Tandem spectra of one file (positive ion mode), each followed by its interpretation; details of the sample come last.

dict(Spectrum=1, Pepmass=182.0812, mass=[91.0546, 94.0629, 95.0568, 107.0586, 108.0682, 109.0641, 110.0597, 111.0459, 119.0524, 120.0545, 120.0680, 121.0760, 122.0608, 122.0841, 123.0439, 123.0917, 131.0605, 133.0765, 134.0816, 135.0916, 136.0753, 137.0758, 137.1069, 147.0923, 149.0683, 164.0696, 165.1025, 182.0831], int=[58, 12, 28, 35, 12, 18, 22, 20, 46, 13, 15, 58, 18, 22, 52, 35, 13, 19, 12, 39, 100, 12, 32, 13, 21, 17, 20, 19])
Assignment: Precursor loses H2O to 164.0696, CH2O2 to 136.0753, C2H4O2 to 122.0608. Ion formula C9H12NO3+; adduct and structure open. RT 22 s.

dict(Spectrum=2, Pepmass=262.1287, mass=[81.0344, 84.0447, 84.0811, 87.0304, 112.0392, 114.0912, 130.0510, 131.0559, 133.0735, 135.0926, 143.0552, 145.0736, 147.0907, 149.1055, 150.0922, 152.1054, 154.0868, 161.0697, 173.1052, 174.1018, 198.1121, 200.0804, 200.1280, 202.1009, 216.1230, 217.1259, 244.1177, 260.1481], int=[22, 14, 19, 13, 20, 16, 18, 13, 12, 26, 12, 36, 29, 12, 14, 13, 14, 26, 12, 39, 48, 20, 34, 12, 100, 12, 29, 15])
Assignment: Precursor loses H2O to 244.1177, CH2O2 to 216.1230, CH2O2 + H2O to 198.1121. C11H20NO6+; most likely C11H19NO6 as [M+H]+. No structure assigned. Class: Carboxylic acids and derivatives. (p = 0.72). RT 19 s.

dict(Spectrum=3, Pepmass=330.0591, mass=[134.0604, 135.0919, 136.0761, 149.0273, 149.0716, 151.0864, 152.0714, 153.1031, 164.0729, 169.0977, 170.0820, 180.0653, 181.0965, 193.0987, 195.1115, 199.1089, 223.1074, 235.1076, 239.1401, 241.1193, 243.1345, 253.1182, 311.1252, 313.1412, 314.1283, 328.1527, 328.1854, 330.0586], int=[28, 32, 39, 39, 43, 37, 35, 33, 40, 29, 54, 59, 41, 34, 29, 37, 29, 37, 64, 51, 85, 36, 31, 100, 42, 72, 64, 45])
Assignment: Small ions: 151.0864 C8H11N2O+, 136.0761 C8H10NO+. Often a marker: 136.0761 (tyrosine immonium); isomers are possible. No confident formula. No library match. RT 17 s.

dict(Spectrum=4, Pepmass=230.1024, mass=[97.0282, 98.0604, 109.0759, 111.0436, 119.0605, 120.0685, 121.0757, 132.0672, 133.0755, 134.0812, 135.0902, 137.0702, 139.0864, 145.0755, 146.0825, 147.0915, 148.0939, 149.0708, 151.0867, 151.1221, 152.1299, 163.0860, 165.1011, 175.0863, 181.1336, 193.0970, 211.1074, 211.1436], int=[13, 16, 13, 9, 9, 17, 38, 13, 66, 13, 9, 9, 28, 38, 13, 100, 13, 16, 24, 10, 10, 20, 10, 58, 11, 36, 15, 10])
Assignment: Precursor loses C5H8O4 to 98.0604. Ion formula probably C10H16NO5+. This spectrum alone may not be enough to confirm it. Much of the strong signal is not assigned to this ion. RT 23 s.

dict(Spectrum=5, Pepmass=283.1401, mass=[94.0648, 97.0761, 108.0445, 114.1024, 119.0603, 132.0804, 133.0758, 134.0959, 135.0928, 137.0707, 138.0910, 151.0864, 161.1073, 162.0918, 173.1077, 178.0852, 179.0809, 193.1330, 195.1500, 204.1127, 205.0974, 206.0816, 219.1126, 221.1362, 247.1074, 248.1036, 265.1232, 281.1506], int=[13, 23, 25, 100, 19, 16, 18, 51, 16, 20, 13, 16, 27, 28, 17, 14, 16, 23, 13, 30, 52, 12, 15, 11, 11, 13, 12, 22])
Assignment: Precursor loses H2O + NH3 to 248.1036. C12H19N4O4+; most likely C12H18N4O4 as [M+H]+. No structure assigned. A better scan would help confirm this. (p = 0.85). RT 27 s.

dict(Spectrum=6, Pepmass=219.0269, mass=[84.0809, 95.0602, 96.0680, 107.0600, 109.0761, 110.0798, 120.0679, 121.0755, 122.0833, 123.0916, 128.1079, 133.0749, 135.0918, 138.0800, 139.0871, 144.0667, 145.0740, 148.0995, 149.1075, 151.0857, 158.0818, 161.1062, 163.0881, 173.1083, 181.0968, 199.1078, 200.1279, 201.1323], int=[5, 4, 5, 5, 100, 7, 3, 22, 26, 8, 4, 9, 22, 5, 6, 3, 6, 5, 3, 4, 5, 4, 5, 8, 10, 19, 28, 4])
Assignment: No confident formula. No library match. RT 17 s.

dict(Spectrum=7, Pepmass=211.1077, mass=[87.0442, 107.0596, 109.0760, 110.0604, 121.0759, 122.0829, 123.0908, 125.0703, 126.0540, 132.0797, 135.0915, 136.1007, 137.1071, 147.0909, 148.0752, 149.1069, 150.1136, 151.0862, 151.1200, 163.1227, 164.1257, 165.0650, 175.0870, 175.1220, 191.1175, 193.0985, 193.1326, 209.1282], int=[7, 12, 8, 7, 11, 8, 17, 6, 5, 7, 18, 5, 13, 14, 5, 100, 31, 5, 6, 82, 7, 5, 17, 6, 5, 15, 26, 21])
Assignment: Precursor loses 2 H2O to 175.0870, CH2O2 + H2O to 147.0909, C2H2O3 to 137.1071. C10H15N2O3+; most likely C10H14N2O3 as [M+H]+. No structure assigned. (p = 0.85). RT 26 s.

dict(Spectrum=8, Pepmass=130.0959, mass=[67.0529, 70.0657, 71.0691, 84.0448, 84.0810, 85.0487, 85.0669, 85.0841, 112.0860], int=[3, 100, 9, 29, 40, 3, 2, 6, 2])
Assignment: Small ions: 84.0810 C5H10N+, 84.0448 C4H6NO+. Often a marker: 84.0810 (lysine or pipecolate immonium), 84.0448 (glutamate or glutamine fragment); isomers are possible. No confident formula. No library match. RT 18 s.

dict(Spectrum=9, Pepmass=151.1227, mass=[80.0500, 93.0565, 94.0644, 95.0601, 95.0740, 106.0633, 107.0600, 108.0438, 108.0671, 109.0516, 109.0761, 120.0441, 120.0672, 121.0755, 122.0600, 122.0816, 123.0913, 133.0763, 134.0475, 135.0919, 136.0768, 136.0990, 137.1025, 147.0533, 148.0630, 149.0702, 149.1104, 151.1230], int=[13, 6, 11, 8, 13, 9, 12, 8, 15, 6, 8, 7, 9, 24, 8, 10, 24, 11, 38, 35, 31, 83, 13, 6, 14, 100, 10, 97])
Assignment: Precursor loses C2H4 to 123.0913. C9H15N2+; most likely C9H14N2 as [M+H]+. No structure assigned. RT 27 s.

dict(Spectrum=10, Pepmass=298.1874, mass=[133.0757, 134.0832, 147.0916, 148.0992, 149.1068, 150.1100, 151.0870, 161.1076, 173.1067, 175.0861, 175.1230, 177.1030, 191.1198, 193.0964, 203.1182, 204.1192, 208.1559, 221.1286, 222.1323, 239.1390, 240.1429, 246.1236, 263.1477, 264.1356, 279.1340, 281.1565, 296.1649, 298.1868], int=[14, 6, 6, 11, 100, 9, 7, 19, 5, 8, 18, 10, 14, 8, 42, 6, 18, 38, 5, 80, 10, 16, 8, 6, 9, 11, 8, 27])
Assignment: Ion formula probably C13H24N5O3+. (p = 0.51). RT 29 s.

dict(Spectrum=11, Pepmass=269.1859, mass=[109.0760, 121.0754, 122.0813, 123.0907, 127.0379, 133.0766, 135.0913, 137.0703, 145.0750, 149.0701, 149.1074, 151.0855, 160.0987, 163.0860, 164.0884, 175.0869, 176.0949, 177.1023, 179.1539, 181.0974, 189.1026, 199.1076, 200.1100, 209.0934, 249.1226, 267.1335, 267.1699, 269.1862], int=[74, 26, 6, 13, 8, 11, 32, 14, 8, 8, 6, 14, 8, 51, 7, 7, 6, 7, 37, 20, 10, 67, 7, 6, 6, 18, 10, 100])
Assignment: Small ions: 149.1074 C9H13N2+, 135.0913 C8H11N2+, 123.0907 C7H11N2+, 121.0754 C7H9N2+, 109.0760 C6H9N2+. Formula candidates: C14H25N2O3+ (score 0.44, explains 74%). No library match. RT 35 s.

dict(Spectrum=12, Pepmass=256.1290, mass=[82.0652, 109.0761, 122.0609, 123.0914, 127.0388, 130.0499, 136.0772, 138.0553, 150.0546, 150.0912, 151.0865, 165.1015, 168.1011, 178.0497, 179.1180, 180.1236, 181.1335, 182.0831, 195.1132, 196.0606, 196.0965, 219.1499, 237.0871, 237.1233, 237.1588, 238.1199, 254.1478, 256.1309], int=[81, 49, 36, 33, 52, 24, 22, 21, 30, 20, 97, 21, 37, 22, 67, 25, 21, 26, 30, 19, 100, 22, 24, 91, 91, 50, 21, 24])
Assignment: Small ions: 151.0865 C8H11N2O+, 150.0912 C9H12NO+, 138.0553 C7H8NO2+, 130.0499 C5H8NO3+, 127.0388 C6H7O3+, 123.0914 C7H11N2+, 109.0761 C6H9N2+, 82.0652 C5H8N+. No confident formula. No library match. RT 29 s.

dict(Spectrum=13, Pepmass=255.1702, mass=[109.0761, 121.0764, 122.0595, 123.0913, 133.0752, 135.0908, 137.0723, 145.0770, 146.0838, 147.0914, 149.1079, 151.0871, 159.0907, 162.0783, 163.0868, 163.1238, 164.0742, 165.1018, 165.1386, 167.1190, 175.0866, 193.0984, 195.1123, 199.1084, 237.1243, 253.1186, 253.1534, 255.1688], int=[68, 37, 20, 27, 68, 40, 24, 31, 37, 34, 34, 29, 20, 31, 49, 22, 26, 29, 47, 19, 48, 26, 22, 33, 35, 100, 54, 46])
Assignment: Small ions: 165.1386 C10H17N2+, 135.0908 C8H11N2+, 123.0913 C7H11N2+, 109.0761 C6H9N2+. No confident formula. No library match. RT 24 s.

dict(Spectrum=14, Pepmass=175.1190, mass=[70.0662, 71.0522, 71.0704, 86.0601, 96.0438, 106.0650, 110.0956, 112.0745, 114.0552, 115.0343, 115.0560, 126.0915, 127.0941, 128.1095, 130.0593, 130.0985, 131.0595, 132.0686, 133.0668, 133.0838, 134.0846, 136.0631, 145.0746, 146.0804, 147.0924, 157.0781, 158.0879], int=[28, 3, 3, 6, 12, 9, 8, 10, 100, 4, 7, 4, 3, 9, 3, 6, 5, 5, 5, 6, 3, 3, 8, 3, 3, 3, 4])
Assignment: Tentatively Arginine, NC(N)=NCCCC(N)C(=O)O (C6H14N4O2, [M+H]+). Class: Carboxylic acids and derivatives. A better scan would help confirm this. (p = 0.60). RT 17 s.
Ranked candidates for C6H14N4O2 [M+H]+: 0.60 Arginine, NC(N)=NCCCC(N)C(=O)O; 0.06 2-amino-5-(hydrazinylmethylideneamino)pentanoic acid, NNC=NCCCC(N)C(=O)O; 0.34 something else

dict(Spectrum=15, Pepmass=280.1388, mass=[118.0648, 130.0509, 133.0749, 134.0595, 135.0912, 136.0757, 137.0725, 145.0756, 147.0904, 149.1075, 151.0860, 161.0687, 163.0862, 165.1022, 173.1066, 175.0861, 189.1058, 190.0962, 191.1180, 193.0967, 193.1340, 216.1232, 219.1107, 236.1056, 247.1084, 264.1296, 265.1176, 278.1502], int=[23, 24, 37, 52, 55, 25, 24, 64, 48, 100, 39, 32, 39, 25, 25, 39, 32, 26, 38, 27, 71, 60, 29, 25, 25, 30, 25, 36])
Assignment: Precursor loses CH2O2 + H2O to 216.1232. Ion formula C11H22NO7+; adduct and structure open. A better scan would help confirm this. Much of the strong signal is not assigned to this ion. RT 20 s.

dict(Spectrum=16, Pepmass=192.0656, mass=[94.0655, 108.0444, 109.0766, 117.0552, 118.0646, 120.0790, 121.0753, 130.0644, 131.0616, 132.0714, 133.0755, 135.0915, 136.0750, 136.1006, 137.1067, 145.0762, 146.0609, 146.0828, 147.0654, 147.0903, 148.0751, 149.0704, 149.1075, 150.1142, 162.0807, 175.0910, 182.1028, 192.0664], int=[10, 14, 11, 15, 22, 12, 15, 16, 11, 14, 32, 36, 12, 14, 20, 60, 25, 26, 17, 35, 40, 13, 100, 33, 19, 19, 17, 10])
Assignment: Precursor loses CO2 to 148.0751, C2H2O3 to 118.0646. Ion formula probably C10H10NO3+. Much of the strong signal is not assigned to this ion. RT 30 s.

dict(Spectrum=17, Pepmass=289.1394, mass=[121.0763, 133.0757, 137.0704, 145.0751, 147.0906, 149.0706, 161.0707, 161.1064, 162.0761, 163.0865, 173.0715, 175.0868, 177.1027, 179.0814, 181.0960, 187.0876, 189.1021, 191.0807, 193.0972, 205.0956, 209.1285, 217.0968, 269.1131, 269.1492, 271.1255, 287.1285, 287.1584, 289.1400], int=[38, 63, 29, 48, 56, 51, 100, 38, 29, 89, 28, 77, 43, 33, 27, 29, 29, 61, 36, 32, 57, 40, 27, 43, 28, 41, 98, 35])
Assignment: Tentatively 1-[5-(3,4-dihydroxybutyl)pyrazin-2-yl]butane-1,2,3,4-tetrol, OCC(O)CCc1cnc(C(O)C(O)C(O)CO)cn1 or a related isomer (C12H20N2O6, [M+H]+). Class: Diazines. (p = 0.50). RT 22 s.

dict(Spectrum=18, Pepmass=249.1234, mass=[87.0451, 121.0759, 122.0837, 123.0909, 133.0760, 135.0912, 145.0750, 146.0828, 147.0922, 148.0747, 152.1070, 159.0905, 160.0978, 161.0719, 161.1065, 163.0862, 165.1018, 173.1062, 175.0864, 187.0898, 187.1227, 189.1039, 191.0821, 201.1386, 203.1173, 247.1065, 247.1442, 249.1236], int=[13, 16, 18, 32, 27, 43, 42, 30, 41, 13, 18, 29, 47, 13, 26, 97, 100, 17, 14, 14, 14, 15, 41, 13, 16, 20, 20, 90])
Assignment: Precursor loses CH2O2 to 203.1173. Ion formula probably C13H17N2O3+. This spectrum alone may not be enough to confirm it. (p = 0.68). RT 32 s.

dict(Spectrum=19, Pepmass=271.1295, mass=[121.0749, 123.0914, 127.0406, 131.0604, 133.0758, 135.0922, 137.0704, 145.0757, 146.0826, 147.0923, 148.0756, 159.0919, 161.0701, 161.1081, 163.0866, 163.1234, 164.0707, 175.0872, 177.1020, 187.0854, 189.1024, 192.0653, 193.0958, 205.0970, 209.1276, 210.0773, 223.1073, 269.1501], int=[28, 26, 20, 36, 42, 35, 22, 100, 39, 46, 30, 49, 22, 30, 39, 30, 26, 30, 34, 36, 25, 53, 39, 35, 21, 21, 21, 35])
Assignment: C12H19N2O5+; most likely C12H18N2O5 as [M+H]+. No structure assigned. (p = 0.84). RT 30 s.
Ranked candidates: 0.43 OCC(O)C=Cc1cnc(CC(O)C(O)CO)cn1 as [M+H]+; 0.06 4-[6-(2,3,4-trihydroxybutyl)pyrazin-2-yl]butane-1,2,3-triol, OCC(O)C(O)Cc1cncc(CC(O)C(O)CO)n1 as [M+H-H2O]+; 0.51 something else

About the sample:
Sample origin: Solanum tuberosum
Instrument: maXis
Preparation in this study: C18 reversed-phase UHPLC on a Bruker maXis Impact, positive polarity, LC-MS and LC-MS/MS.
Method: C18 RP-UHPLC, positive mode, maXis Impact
Data set: Food potato 2018
Tags: Food, potato
